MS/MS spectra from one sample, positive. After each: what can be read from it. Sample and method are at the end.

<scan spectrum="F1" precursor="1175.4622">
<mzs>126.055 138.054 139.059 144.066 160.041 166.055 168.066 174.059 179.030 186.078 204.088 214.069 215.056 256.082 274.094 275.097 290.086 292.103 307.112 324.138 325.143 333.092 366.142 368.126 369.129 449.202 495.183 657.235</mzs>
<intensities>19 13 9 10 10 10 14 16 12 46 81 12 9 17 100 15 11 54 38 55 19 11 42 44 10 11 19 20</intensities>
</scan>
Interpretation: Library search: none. No formula scored well. By mass alone: 144.066 C6H10NO3+. Observed at 1.7 min.

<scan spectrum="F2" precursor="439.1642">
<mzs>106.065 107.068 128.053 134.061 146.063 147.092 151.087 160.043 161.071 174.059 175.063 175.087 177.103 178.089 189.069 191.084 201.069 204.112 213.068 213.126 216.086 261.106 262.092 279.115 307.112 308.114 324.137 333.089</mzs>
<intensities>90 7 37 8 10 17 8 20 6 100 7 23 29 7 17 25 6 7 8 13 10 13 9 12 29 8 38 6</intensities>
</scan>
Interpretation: Ion C19H27N4O6S+, likely [M+H]+ of C19H26N4O6S; structure open. A better scan would help confirm this. Estimated probability 0.84. Observed at 1.8 min.
Fragment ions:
106.065 C7H8N+
128.053 C6H10NS+
134.061 C8H8NO+
146.063 C6H12NOS+
147.092 C9H11N2+
151.087 C8H11N2O+
160.043 C6H10NO2S+
161.071 C9H9N2O+
174.059 C7H12NO2S+
175.087 C10H11N2O+
177.103 C10H13N2O+
204.112 C11H14N3O+
262.092 C14H16NO2S+
307.112 C15H19N2O3S+

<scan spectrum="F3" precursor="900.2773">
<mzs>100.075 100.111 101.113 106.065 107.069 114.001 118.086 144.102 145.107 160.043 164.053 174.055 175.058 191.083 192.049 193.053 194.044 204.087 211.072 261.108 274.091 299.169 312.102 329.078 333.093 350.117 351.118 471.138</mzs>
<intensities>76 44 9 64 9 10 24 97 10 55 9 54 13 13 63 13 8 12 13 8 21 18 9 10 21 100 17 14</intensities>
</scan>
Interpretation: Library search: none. No formula scored well. By mass alone: 118.086 C5H12NO2+, 100.111 C6H14N+. Observed at 1.8 min.

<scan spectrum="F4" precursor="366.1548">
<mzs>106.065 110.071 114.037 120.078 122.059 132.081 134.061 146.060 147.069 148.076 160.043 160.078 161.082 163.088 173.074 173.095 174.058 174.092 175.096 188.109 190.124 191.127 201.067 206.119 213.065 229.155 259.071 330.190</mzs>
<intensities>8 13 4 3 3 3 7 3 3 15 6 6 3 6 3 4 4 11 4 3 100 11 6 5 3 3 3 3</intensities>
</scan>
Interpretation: Best ion formula, uncertain: C18H24NO7+. Estimated probability 0.71. Observed at 1.7 min.
Ranked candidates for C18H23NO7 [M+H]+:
CC(C)CC1=CC2C(OC(=O)C3OC(O)(CO)C(O)C3O)=CN=C2C=C1 (11%)
not listed (89%)
Fragment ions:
106.065 C7H8N+
134.061 C8H8NO+
148.076 C9H10NO+
174.092 C11H12NO+
190.124 C12H16NO+
206.119 C12H16NO2+

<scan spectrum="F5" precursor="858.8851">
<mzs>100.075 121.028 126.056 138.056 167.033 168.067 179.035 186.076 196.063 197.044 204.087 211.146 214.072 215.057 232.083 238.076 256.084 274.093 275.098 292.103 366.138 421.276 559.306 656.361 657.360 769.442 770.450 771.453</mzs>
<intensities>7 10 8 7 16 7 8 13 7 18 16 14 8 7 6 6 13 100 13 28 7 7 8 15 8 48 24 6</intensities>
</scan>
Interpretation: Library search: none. No formula scored well. By mass alone: 126.056 C6H8NO2+. Observed at 1.8 min.

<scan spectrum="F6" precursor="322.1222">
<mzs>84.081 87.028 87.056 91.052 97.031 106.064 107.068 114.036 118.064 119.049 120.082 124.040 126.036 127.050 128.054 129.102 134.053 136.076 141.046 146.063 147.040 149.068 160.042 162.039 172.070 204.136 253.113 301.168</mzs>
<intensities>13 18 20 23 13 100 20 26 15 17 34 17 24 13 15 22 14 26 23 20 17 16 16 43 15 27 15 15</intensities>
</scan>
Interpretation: Ion C15H20N3O3S+, likely [M+H]+ of C15H19N3O3S; structure open. A better scan would help confirm this. Estimated probability 0.82. Observed at 1.8 min.
Fragment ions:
84.081 C5H10N+
87.056 C3H7N2O+
91.052 C2H7N2O2+
106.064 C7H8N+
114.036 C5H8NS+
118.064 C8H8N+
119.049 C8H7O+
120.082 C8H10N+
124.040 C6H6NO2+
126.036 C6H8NS+
127.050 C5H7N2O2+
128.054 C6H10NS+
129.102 C6H13N2O+
136.076 C8H10NO+
141.046 C9H5N2+
146.063 C6H12NOS+
160.042 C6H10NO2S+
162.039 C9H8NS+

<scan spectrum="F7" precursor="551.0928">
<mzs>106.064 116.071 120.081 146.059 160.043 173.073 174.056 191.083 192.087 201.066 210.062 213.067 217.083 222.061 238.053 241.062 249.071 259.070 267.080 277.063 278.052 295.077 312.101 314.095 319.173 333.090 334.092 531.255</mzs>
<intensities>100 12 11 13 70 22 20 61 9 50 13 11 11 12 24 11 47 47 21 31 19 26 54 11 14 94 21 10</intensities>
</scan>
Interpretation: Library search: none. No formula scored well. By mass alone: 120.081 C8H10N+, 116.071 C5H10NO2+. Observed at 1.9 min.

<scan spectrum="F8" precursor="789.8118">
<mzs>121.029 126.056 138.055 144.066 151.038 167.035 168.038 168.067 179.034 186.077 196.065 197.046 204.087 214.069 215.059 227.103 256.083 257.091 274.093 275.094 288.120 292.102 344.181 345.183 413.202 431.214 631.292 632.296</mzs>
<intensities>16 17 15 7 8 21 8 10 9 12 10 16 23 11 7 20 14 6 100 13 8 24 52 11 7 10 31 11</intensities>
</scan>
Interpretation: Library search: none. No formula scored well. By mass alone: 144.066 C6H10NO3+, 126.056 C6H8NO2+. Observed at 1.6 min.

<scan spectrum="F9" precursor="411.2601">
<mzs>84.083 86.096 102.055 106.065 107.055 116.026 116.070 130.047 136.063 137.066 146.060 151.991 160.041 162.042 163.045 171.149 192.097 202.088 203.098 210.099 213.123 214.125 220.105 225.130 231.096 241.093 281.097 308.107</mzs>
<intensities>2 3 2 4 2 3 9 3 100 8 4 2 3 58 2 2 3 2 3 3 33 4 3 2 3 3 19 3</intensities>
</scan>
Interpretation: Tentatively CC(C)C(N)C(=O)NC(C(=O)N1CCCC1C(=O)N1CCCC1C(=O)O)C(C)C or a related isomer (C20H34N4O5, [M+H]+). Likely class: Polypeptides. Estimated probability 0.61. Observed at 1.7 min.
Ranked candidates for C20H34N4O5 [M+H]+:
CC(C)C(N)C(=O)NC(C(=O)N1CCCC1C(=O)N1CCCC1C(=O)O)C(C)C (61%)
not listed (39%)
Fragment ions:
116.070 C5H10NO2+
162.042 C5H8NO5+
213.123 C10H17N2O3+

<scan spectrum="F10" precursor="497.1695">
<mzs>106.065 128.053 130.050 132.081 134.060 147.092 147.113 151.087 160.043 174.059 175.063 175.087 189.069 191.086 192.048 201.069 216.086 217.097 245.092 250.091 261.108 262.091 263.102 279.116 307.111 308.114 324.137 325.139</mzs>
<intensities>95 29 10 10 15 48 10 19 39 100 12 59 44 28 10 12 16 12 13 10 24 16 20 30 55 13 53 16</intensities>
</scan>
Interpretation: Probably not a sample metabolite as such: calcium adduct ion, CaC17H35N3O9S+. Estimated probability 0.57. Observed at 1.8 min.

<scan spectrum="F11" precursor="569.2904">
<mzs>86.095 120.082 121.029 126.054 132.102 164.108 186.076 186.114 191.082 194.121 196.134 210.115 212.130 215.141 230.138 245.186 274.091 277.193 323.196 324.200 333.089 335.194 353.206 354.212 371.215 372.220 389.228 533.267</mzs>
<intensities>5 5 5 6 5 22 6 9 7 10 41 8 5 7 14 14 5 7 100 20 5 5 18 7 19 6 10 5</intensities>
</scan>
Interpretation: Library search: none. Tentative formulas, best first: C24H45N2O13+ 0.19. Neutral losses: C12H20O10 to 245.186. Observed at 1.8 min.

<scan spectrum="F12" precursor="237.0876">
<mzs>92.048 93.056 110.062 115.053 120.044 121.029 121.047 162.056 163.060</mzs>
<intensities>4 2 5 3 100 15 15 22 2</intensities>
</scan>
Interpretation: [M+H]+ of C11H12N2O4, probably 2-[(4-acetamidobenzoyl)amino]acetic acid, CC(=O)Nc1ccc(C(=O)NCC(=O)O)cc1. Estimated probability 0.74. Observed at 1.6 min.
Ranked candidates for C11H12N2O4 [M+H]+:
2-[(4-acetamidobenzoyl)amino]acetic acid, CC(=O)Nc1ccc(C(=O)NCC(=O)O)cc1 (74%)
not listed (26%)
Fragment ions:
110.062 C6H8NO+
120.044 C7H6NO+
121.029 C7H5O2+
162.056 C9H8NO2+ loss of C2H5NO2

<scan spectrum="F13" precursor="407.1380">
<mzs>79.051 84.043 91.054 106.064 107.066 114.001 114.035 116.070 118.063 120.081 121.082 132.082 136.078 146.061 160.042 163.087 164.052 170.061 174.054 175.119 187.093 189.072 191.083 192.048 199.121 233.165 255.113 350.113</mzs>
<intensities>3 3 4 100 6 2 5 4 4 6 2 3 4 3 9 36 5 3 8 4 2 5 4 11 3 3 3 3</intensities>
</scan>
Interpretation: Tentatively CNC(=O)NC(C(=O)NC1C(=O)N2C1SC(C)(C)C2C(=O)O)c1ccccc1 or a related isomer (C18H22N4O5S, [M+H]+). Estimated probability 0.52. Observed at 1.9 min.
Ranked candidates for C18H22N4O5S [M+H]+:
CC1(C)SC2C(NC(=O)C(NC(=O)CN)c3ccccc3)C(=O)N2C1C(=O)O (30%)
CNC(=O)NC(C(=O)NC1C(=O)N2C1SC(C)(C)C2C(=O)O)c1ccccc1 (11%)
not listed (59%)
Fragment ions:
106.064 C7H8N+
116.070 C5H10NO2+
120.081 C8H10N+
163.087 C9H11N2O+
164.052 C9H10NS+
174.054 C10H8NO2+
192.048 C10H10NOS+

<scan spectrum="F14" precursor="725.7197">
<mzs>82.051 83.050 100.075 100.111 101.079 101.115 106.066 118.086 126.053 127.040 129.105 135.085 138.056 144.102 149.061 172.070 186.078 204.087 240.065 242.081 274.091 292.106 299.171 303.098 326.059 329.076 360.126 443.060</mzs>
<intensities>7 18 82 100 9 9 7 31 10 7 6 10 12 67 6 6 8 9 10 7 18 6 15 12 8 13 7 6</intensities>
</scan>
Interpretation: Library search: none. No formula scored well. By mass alone: 118.086 C5H12NO2+, 106.066 C7H8N+, 100.111 C6H14N+. Observed at 1.6 min.

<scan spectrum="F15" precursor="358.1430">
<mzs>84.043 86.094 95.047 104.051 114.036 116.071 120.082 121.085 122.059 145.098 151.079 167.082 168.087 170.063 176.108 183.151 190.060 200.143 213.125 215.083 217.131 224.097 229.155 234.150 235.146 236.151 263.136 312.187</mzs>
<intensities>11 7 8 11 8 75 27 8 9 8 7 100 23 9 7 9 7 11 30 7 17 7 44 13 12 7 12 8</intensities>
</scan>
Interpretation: Best ion formula, uncertain: C15H24N3O5S+. Estimated probability 0.61. Observed at 1.9 min.
Ranked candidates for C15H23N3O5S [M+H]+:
CSCCC(NC(=O)C1CCC(=O)N1)C(=O)N1CCCC1C(=O)O (in silico) (16%)
not listed (84%)
Fragment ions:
104.051 C7H6N+
114.036 C5H8NS+
116.071 C5H10NO2+
120.082 C8H10N+
145.098 C6H13N2O2+
151.079 C6H15O2S+
167.082 C8H11N2O2+
170.063 C8H12NOS+
176.108 C11H14NO+
183.151 C10H19N2O+
190.060 C9H8N3O2+
200.143 C14H18N+
213.125 C10H17N2O3+
215.083 C12H11N2O2+
229.155 C11H21N2O3+

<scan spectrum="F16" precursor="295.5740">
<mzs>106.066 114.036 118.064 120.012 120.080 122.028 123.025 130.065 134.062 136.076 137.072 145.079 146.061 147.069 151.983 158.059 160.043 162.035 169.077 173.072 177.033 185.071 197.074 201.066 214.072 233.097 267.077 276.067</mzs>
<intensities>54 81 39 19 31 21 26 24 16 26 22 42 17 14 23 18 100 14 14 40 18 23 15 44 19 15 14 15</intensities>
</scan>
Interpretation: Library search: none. No formula scored well. Observed at 1.7 min.

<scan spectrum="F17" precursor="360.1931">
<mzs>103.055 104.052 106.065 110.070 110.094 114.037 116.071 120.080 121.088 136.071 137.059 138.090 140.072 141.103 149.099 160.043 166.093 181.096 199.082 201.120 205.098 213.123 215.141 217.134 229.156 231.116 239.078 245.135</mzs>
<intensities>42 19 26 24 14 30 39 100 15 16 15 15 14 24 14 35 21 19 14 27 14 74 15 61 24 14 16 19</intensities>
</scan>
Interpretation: Best ion formula, uncertain: C19H26N3O4+. A better scan would help confirm this. Estimated probability 0.72. Observed at 1.9 min.
Ranked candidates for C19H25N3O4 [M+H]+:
Phe-Pro-Pro, NC(Cc1ccccc1)C(=O)N1CCCC1C(=O)N1CCCC1C(=O)O (25%)
Pro-Phe-Pro, O=C(NC(Cc1ccccc1)C(=O)N1CCCC1C(=O)O)C1CCCN1 (8%)
not listed (67%)
Fragment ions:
103.055 C8H7+
106.065 C7H8N+
116.071 C5H10NO2+
120.080 C8H10N+
121.088 C5H13O3+
136.071 C3H10N3O3+
137.059 C8H9O2+
140.072 C7H10NO2+
141.103 C7H13N2O+
181.096 C9H13N2O2+
205.098 C11H13N2O2+
213.123 C10H17N2O3+
215.141 C10H19N2O3+
217.134 C13H17N2O+
229.156 C11H21N2O3+
231.116 C18H15+

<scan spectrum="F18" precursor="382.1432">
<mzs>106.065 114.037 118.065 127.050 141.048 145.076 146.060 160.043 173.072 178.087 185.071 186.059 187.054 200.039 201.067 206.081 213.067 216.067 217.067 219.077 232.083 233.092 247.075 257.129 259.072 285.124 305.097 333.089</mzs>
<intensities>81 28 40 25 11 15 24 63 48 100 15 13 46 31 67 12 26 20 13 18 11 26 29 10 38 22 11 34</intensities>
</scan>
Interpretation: Ion C17H24N3O5S+, likely [M+H]+ of C17H23N3O5S; structure open. A better scan would help confirm this. Estimated probability 0.78. Observed at 1.9 min.
Fragment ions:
106.065 C7H8N+
114.037 C5H8NS+
118.065 C8H8N+
127.050 C5H7N2O2+
141.048 C6H9N2S+
145.076 C9H9N2+
146.060 C9H8NO+
160.043 C6H10NO2S+
173.072 C10H9N2O+
178.087 C10H12NO2+
185.071 C11H9N2O+
186.059 C8H12NO2S+
200.039 C8H10NO3S+
201.067 C11H9N2O2+
206.081 C11H12NO3+
213.067 C12H9N2O2+
219.077 C11H11N2O3+
233.092 C12H13N2O3+
247.075 C9H15N2O4S+
257.129 C15H17N2O2+
259.072 C13H11N2O4+
285.124 C16H17N2O3+ loss of CH7NO2S
305.097 C15H17N2O3S+ loss of C2H7NO2
333.089 C16H17N2O4S+ loss of CH7NO

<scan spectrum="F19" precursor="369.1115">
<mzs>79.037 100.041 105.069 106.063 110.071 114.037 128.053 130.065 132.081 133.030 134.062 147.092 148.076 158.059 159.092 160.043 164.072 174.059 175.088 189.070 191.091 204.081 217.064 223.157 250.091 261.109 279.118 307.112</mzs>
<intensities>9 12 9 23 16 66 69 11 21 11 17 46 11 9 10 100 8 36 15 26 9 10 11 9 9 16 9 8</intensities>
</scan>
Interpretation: [M+H]+ of C16H20N2O6S; best candidate, uncertain: CC1(C)SC(C(NC(=O)C(O)c2ccccc2)C(=O)O)NC1C(=O)O. Estimated probability 0.60. Observed at 1.9 min.
Ranked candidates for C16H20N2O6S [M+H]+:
CC1(C)SC(C(NC(=O)C(O)c2ccccc2)C(=O)O)NC1C(=O)O (60%)
Penicilloic V Acid, CC1(C)SC(C(NC(=O)COc2ccccc2)C(=O)O)NC1C(=O)O (3%)
not listed (37%)
Fragment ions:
100.041 C4H6NO2+
105.069 C8H9+
114.037 C5H8NS+
128.053 C6H10NS+
130.065 C9H8N+
132.081 C9H10N+
133.030 C8H5O2+
134.062 C8H8NO+
147.092 C9H11N2+
148.076 C9H10NO+
158.059 C10H8NO+
159.092 C10H11N2+
160.043 C6H10NO2S+
164.072 C9H10NO2+
174.059 C7H12NO2S+
175.088 C10H11N2O+
191.091 C8H15O5+
204.081 C15H10N+
217.064 C8H13N2O3S+
250.091 C13H16NO2S+
261.109 C10H17N2O6+
279.118 C14H19N2O2S+ loss of C2H2O4
307.112 C15H19N2O3S+ loss of CH2O3

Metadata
Organism or sample type: Mus musculus
Acquired on: impact
Material: feces
Genotype: ApoE knockout
Data set: ApoE-Knockout Mice Hypoxia Antibiotics
